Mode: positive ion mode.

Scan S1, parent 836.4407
836.440 100 C41H67NNaO15+ precursor
622.321 21
449.213 19 C31H29O3+
109.065 17 C7H9O+
431.202 15 C31H27O2+
604.306 13
562.297 7
83.050 6 C5H7O+
559.258 6 C21H44NaO15+
389.195 5 C22H29O6+
371.183 5 C20H28NaO5+
565.845 4
Interpretation: [M+Na]+ of C41H67NO15; a weak lead is Leucomycin V, 3-acetate 4B-butanoate, CCCC(=O)OC1C(C)OC(OC2C(C)OC(OC3C(CC=O)CC(C)C(O)C=CC=CCC(C)OC(=O)CC(OC(C)=O)C3OC)C(O)C2N(C)C)CC1(C)O or something close to it. Class: Carboxylic acids and derivatives. RT = 366 s.
Candidates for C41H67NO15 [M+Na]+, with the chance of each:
  Leucomycin V, 3-acetate 4B-butanoate, CCCC(=O)OC1C(C)OC(OC2C(C)OC(OC3C(CC=O)CC(C)C(O)C=CC=CCC(C)OC(=O)CC(OC(C)=O)C3OC)C(O)C2N(C)C)CC1(C)O (18%)
  CCC(=O)OC1C(C)OC(OC2C(C)OC(OC3C(CC=O)CC(C)C(O)C=CC=CCC(C)OC(=O)CC(OC(C)=O)C3OC)C(O)C2N(C)C)CC1(C)OC (7%)
  COC1C(OC(C)=O)CC(=O)OC(C)CC=CC=CC(O)C(C)CC(CC=O)C1OC1OC(C)C(OC2CC(C)(O)C(OC(=O)C(C)C)C(C)O2)C(N(C)C)C1O (in silico) (7%)
  CCCC(=O)OC1C(C)OC(OC2C(C)OC(OC3C(CC=O)CC(C)C(OC(C)=O)C=CC=CCC(C)OC(=O)CC(O)C3OC)C(O)C2N(C)C)CC1(C)O (7%)
  midecamycin, CCC(=O)OC1CC(=O)OC(C)CC=CC=CC(O)C(C)CC(CC=O)C(OC2OC(C)C(OC3CC(C)(O)C(OC(=O)CC)C(C)O3)C(N(C)C)C2O)C1OC (4%)
  something else (57%)

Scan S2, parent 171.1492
89.071 100 C3H9N2O+ (C6H10 lost)
171.149 90 C9H19N2O+ precursor
72.045 88 C3H6NO+ (C6H13N lost)
148.977 45
83.086 25 C6H11+ (C3H8N2O lost)
130.967 16
142.146 11
89.941 9
100.113 9 C6H14N+ (C3H5NO lost)
55.055 9 C4H7+
107.951 9
125.961 8
129.953 5
126.955 5
148.018 4
97.008 4
113.108 4
144.966 4
Interpretation: Ion C9H19N2O+, likely [M+H]+ of C9H18N2O; structure open. RT = 365 s.
Candidates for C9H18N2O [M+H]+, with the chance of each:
  3-Cyclohexyl-1,1-dimethylurea, CN(C)C(=O)NC1CCCCC1 (49%)
  something else (51%)

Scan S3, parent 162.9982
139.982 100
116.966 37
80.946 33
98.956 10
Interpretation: Likely inorganic or metal-containing ion. RT = 366 s

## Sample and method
Acquired on: Q Exactive HF
Preparation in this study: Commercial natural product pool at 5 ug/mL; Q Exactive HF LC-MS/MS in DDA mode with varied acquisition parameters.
Material: commercial natural products pool
Dose: 5 ug/mL
Method: DDA, Top 10
Project: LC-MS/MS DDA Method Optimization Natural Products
